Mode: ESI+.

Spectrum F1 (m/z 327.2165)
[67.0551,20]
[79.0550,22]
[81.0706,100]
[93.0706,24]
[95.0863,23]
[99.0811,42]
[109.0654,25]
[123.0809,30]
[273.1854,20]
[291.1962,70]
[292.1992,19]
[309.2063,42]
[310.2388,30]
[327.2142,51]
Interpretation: Mass differences fit H2O to 309.2063, 2 H2O to 291.1962, 3 H2O to 273.1854. By mass alone: 123.0809 C8H11O+, 109.0654 C7H9O+, 99.0811 C6H11O+, 95.0863 C7H11+, 93.0706 C7H9+, 81.0706 C6H9+, 79.0550 C6H7+, 67.0551 C5H7+. No confident formula. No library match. Retention 13.4 min.

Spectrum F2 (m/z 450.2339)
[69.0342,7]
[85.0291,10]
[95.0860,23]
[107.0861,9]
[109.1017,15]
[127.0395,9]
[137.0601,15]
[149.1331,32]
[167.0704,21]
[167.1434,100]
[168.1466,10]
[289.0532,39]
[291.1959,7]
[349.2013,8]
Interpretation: Fragment formulas: 167.1434 C11H19O+, 149.1331 C11H17+. Ion C20H36NO10+, likely [M+NH4]+ of C20H32O10; structure open. Retention 13.5 min.

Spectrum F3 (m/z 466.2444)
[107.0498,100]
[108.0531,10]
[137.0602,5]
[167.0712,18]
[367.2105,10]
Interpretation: Best ion formula, uncertain: C24H36NO8+. Retention 13.5 min.

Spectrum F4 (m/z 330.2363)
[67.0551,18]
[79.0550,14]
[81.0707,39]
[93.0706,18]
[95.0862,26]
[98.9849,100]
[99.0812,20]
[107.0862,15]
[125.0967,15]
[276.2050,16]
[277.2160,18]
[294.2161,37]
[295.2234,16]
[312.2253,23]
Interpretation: Mass differences fit 2 H2O to 294.2161, 3 H2O to 276.2050. Composition C18H33O5+; not identified further. What was isolated is the M+1 isotope of that ion. Retention 13.3 min.

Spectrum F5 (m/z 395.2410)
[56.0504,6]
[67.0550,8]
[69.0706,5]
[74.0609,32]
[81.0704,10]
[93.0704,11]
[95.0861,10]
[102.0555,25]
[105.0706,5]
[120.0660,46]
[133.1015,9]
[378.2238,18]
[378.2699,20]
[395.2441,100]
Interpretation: By mass alone: 133.1015 C10H13+, 120.0660 C4H10NO3+, 102.0555 C4H8NO2+, 95.0861 C7H11+, 93.0704 C7H9+, 81.0704 C6H9+, 74.0609 C3H8NO+, 67.0550 C5H7+. No confident formula. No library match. Retention 13.5 min.

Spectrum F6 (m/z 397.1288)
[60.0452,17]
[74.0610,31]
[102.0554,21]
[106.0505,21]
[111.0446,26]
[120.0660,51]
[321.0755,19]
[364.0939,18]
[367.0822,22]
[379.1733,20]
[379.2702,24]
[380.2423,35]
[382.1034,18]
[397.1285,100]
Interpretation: Fragment formulas: 367.0822 C20H15O7+, 111.0446 C6H7O2+. Best ion formula, uncertain: C22H21O7+. Retention 13.4 min.

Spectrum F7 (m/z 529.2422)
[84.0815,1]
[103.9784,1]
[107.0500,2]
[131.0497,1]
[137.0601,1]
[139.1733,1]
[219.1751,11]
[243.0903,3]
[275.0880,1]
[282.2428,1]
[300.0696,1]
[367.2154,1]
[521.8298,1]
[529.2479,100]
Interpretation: By mass alone: 107.0500 C7H7O+, 84.0815 C5H10N+. No confident formula. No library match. Retention 13.6 min.

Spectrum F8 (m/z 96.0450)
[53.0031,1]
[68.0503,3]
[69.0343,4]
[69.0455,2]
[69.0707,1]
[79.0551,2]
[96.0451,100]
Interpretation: Mass differences fit HCN to 69.0343, CO to 68.0503. Fragments: 69.0343 C4H5O+, 68.0503 C4H6N+. Best ion formula, uncertain: C5H6NO+. Retention 13.4 min.

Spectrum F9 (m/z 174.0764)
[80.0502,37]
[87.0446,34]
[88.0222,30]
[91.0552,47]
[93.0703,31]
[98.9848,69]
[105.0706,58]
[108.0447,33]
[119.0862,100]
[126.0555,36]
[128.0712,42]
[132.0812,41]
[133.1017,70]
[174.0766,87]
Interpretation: Mass differences fit CH2O2 to 128.0712. Best ion formula, uncertain: C7H12NO4+. Retention 13.5 min.

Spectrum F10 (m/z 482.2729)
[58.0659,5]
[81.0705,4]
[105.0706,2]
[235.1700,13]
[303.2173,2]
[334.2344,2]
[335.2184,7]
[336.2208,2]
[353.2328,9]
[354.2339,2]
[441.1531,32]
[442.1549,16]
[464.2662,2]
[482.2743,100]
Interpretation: Best ion formula, uncertain: C23H41NNaO8+. This ion alone may not settle the call. Retention 13.4 min.

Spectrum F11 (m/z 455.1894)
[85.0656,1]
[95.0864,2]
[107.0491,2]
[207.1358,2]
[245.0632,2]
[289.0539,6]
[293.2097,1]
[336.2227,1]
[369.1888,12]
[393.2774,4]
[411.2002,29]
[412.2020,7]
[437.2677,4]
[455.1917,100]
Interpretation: Mass differences fit CO2 to 411.2002. Ion C20H32NaO10+, likely [M+Na]+ of C20H32O10; structure open. Retention 13.5 min.

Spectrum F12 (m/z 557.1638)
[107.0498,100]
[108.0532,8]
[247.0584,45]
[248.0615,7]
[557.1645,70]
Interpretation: Fragments: 247.0584 C11H12NaO5+, 107.0498 C7H7O+. Tentatively CC(=O)OCC1OC(Oc2ccc(COC(=O)C(O)(CC(=O)O)Cc3ccccc3)cc2)C(O)C(O)C1O or a related isomer (C26H30O12, [M+Na]+). Retention 13.4 min.
Structure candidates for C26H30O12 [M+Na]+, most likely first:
  CC(=O)OCC1OC(Oc2ccc(COC(=O)C(O)(CC(=O)O)Cc3ccccc3)cc2)C(O)C(O)C1O: 52%
  something else: 48%

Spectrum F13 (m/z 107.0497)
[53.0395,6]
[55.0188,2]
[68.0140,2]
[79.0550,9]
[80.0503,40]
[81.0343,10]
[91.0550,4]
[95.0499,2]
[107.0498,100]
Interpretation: Mass differences fit CO to 79.0550. Composition C7H7O+; not identified further. Retention 13.4 min.

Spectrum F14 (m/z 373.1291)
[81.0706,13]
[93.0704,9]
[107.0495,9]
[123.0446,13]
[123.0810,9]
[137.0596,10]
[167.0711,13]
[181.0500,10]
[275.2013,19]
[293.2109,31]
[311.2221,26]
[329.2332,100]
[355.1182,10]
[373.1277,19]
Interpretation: Best ion formula, uncertain: C20H21O7+. This scan alone may not settle the call. Much of the strong signal is not assigned to this ion. Retention 13.5 min.

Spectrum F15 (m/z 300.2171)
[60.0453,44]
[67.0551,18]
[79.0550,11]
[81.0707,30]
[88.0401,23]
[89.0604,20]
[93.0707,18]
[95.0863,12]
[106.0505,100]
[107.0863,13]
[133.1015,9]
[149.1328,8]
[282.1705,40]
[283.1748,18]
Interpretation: Assigned ions: 106.0505 C3H8NO3+, 88.0401 C3H6NO2+, 81.0707 C6H9+, 60.0453 C2H6NO+. Likely the lipid FA 13:1 amide of serine (C16H29NO4, [M+H]+). Retention 13.5 min.

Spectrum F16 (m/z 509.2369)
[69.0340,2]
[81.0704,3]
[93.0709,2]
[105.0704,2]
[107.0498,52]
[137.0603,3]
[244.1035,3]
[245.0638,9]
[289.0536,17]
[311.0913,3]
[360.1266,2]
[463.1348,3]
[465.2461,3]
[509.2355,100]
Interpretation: By mass alone: 107.0498 C7H7O+, 81.0704 C6H9+. No confident formula. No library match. Retention 13.4 min.

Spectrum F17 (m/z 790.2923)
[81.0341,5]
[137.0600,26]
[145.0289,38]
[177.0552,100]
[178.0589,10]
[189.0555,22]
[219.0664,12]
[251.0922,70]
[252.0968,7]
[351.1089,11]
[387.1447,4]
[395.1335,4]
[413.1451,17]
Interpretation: Ion C38H48NO17+, likely [M+NH4]+ of C38H44O17; structure open. Retention 13.5 min.

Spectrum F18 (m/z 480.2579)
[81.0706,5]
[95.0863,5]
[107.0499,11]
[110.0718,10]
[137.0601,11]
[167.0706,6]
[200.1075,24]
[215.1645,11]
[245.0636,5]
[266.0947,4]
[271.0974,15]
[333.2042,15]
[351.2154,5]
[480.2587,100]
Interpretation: Mass differences fit C5H7NO3 to 351.2154. Best ion formula, uncertain: C23H39NNaO8+. This ion alone may not settle the call. Retention 13.5 min.

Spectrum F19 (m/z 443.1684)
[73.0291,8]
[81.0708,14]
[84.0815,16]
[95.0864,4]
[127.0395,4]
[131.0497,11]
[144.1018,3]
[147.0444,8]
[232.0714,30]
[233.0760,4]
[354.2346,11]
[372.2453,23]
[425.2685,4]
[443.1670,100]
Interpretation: By mass alone: 127.0395 C6H7O3+, 95.0864 C7H11+, 84.0815 C5H10N+, 81.0708 C6H9+, 73.0291 C3H5O2+. No confident formula. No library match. Retention 13.5 min.

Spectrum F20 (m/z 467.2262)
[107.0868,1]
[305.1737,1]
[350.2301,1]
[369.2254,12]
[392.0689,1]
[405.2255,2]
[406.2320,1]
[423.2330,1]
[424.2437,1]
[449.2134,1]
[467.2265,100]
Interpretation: Ion C22H36NaO9+, likely [M+Na]+ of C22H36O9; structure open. Retention 13.6 min.

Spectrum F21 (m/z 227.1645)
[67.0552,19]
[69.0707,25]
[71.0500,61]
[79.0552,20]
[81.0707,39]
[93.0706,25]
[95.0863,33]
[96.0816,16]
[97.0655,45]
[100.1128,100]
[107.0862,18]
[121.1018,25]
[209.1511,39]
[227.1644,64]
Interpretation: Ion C13H23O3+, likely [M+H]+ of C13H22O3; structure open. Retention 13.5 min.

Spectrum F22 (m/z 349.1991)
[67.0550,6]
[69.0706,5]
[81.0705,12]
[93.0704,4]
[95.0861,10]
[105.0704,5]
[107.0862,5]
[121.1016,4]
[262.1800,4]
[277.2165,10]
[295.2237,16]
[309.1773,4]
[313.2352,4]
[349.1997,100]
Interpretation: Ion C18H30NaO5+, likely [M+Na]+ of C18H30O5; structure open. This scan alone may not settle the call. Retention 13.4 min.

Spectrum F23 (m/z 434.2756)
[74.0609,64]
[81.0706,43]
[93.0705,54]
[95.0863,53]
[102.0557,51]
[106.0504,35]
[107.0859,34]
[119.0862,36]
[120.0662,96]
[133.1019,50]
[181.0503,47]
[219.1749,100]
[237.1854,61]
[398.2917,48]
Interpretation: Best ion formula, uncertain: C21H40NO8+. This spectrum alone may not be enough to confirm it. Retention 13.6 min.

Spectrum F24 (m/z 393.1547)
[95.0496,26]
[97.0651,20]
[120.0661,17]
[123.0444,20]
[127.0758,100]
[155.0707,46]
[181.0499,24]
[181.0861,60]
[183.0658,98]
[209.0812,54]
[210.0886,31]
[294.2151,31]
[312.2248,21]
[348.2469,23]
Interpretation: Ion C20H25O8+, likely [M+H]+ of C20H24O8; structure open. Retention 13.4 min.

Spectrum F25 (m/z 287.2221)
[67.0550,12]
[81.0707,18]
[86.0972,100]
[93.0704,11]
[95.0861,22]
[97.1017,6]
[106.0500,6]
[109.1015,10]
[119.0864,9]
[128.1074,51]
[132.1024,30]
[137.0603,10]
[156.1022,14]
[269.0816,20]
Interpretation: By mass alone: 109.1015 C8H13+, 97.1017 C7H13+, 95.0861 C7H11+, 86.0972 C5H12N+, 81.0707 C6H9+, 67.0550 C5H7+. No confident formula. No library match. Retention 13.4 min.

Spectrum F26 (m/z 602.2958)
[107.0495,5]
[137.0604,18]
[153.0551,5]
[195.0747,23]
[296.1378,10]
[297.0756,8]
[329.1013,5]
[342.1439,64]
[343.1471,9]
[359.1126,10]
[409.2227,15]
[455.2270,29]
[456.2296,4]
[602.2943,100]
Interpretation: By mass alone: 153.0551 C8H9O3+, 137.0604 C8H9O2+, 107.0495 C7H7O+. No confident formula. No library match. Retention 13.5 min.

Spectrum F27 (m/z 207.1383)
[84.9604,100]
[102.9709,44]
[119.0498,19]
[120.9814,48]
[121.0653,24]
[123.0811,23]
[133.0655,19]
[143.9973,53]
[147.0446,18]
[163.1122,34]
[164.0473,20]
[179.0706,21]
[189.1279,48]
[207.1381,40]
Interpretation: Mass differences fit H2O to 189.1279. Fragments: 189.1279 C13H17O+, 163.1122 C11H15O+, 121.0653 C8H9O+. Composition C13H19O2+; not identified further. Retention 13.5 min.

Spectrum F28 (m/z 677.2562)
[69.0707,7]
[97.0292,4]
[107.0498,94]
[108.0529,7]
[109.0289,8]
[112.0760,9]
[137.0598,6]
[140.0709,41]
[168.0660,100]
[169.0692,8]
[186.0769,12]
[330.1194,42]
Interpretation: By mass alone: 168.0660 C8H10NO3+, 140.0709 C7H10NO2+, 112.0760 C6H10NO+, 109.0289 C6H5O2+, 107.0498 C7H7O+, 69.0707 C5H9+. No confident formula. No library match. Retention 13.5 min.

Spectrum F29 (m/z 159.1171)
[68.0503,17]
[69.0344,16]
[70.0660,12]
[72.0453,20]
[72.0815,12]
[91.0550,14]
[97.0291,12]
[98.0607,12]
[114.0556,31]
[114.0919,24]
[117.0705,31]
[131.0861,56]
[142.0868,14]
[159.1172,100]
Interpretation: Mass differences fit C2H4 to 131.0861, C3H6 to 117.0705, C5H8 to 91.0550. By mass alone: 131.0861 C10H11+, 117.0705 C9H9+, 91.0550 C7H7+. No confident formula. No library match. Retention 13.5 min.

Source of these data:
Sample origin: Cyrtopodium glutiniferum
Mass spectrometer: Q Exactive Plus
Preparation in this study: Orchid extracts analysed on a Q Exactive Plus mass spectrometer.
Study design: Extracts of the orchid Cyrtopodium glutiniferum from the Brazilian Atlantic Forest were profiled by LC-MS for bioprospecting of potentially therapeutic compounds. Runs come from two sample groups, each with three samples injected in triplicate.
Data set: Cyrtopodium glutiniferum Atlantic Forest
